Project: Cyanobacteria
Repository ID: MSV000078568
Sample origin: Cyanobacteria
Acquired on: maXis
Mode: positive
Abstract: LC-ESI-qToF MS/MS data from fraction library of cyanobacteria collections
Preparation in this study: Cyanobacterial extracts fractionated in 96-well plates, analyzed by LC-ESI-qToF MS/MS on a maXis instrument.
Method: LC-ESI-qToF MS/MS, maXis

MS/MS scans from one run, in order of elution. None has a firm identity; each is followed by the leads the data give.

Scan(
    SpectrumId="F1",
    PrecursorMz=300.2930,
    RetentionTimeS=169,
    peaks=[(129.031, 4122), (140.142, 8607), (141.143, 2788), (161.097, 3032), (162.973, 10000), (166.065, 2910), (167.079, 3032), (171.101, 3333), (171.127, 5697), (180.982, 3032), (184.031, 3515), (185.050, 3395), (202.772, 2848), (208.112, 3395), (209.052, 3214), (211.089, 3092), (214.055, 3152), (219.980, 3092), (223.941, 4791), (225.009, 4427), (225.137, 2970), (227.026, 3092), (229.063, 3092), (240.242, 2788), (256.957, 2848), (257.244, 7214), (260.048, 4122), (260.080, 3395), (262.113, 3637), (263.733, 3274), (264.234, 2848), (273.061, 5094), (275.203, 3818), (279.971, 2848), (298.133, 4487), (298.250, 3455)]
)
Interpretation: Ion formula probably C18H38NO2+. This scan alone may not settle the call.

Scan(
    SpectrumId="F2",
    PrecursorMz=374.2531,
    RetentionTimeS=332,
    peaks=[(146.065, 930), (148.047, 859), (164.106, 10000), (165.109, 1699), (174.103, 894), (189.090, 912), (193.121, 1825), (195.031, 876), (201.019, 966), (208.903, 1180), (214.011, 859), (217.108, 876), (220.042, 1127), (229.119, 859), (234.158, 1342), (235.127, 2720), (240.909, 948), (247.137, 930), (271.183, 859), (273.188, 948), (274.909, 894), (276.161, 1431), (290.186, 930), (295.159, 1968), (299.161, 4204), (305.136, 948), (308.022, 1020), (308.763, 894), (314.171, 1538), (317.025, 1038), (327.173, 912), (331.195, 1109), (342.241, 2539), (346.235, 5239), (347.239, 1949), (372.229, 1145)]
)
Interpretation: Ion formula probably C23H36NOS+. This scan alone may not settle the call.

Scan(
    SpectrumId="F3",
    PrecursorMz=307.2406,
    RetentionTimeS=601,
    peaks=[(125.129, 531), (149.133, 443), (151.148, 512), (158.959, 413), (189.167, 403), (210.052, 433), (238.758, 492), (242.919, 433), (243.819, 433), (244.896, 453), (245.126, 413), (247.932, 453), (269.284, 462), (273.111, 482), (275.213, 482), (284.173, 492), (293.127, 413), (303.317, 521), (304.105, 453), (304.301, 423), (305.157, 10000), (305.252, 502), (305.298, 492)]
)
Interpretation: Ion formula probably C18H36KO+. Another ion of the same compound would help confirm this.

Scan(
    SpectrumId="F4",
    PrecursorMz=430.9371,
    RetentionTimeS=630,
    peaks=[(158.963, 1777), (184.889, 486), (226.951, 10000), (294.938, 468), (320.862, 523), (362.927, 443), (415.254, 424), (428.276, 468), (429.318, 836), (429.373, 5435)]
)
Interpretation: Likely inorganic or metal-containing ion. This scan alone may not settle the call.

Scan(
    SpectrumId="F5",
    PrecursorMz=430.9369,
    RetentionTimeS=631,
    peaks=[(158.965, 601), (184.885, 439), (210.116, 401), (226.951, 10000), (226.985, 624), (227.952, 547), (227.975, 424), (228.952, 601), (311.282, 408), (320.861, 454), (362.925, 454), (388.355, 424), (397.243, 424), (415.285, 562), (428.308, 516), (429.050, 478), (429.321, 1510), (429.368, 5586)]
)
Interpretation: Likely inorganic or metal-containing ion. This scan alone may not settle the call.

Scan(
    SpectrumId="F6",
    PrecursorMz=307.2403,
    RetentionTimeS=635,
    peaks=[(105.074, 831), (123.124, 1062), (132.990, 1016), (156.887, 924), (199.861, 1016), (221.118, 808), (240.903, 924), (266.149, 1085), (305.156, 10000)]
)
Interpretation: Ion formula probably C18H36KO+. Another ion of the same compound would help confirm this.

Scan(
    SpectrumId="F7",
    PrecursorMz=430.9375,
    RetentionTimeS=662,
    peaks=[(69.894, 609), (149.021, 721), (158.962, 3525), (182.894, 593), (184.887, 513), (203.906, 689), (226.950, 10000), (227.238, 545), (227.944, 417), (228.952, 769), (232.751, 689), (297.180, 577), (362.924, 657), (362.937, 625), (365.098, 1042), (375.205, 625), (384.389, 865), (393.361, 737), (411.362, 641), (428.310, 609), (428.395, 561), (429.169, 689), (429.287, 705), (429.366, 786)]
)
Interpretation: Likely inorganic or metal-containing ion. This scan alone may not settle the call.

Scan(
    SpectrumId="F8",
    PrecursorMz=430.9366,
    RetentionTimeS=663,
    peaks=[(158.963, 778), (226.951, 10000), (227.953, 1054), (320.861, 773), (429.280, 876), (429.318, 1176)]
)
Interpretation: Likely inorganic or metal-containing ion.

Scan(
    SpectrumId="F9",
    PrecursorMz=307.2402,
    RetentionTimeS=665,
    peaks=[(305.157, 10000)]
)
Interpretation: Ion formula probably C18H36KO+. Another ion of the same compound would help confirm this.

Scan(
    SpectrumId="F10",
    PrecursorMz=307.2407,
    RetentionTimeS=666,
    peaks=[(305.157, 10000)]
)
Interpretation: Ion formula probably C18H36KO+. Another ion of the same compound would help confirm this.

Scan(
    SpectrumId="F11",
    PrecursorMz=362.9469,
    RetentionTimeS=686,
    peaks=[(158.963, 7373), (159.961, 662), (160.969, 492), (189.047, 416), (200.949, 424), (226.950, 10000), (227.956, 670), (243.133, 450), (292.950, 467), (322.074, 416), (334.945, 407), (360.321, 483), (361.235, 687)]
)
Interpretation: Likely inorganic or metal-containing ion.

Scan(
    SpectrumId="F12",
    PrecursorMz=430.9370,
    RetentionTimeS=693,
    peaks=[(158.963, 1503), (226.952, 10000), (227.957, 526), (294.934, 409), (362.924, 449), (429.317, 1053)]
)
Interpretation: Likely inorganic or metal-containing ion.

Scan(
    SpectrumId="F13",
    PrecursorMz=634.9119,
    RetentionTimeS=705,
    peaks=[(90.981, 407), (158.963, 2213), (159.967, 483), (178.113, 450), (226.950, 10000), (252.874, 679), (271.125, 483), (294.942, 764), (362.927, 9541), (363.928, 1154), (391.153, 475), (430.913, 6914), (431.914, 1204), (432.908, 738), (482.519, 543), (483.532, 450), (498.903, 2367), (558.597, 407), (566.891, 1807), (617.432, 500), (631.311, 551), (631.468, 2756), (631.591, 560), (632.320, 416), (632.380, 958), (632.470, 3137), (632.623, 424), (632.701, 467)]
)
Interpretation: Likely inorganic or metal-containing ion.

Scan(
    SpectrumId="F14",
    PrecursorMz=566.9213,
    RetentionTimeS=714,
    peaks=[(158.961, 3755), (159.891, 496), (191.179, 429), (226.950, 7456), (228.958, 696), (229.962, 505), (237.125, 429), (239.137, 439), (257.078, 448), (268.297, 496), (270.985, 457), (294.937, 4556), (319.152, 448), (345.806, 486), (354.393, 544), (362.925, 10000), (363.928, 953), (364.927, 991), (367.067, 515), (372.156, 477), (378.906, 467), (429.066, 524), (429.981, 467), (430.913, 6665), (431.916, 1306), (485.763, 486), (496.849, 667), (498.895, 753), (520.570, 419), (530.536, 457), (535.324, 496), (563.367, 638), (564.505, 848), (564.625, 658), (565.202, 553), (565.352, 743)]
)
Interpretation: Likely inorganic or metal-containing ion.

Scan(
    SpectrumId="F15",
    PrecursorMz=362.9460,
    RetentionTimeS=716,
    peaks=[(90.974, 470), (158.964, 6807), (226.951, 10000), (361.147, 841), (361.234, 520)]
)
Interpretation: Likely inorganic or metal-containing ion.

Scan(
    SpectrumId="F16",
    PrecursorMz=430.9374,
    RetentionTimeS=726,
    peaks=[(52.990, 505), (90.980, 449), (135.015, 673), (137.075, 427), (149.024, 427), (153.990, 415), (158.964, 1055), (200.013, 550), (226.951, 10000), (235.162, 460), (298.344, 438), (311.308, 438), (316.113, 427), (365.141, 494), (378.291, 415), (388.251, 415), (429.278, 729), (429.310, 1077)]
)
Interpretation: Likely inorganic or metal-containing ion.

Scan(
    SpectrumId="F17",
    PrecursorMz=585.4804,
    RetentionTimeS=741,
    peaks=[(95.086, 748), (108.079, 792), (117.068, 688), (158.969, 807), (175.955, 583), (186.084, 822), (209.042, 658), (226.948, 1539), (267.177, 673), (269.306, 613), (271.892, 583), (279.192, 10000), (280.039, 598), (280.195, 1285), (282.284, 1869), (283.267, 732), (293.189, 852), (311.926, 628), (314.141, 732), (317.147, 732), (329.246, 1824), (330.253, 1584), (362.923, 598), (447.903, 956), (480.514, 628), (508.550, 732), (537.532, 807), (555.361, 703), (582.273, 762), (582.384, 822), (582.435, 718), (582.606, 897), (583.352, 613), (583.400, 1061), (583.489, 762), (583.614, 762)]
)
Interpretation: Ion formula probably C28H65N4O8+. Another ion of the same compound would help confirm this.
Fragment ions: 209.042 = C5H9N2O7+; 117.068 = C9H9+; 108.079 = C7H10N+; 95.086 = C7H11+

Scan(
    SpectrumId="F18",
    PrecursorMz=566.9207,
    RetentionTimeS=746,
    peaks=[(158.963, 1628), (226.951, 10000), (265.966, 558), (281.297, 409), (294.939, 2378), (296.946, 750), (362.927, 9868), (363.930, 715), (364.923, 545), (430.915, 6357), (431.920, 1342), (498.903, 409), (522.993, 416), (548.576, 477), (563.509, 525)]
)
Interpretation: Likely inorganic or metal-containing ion.
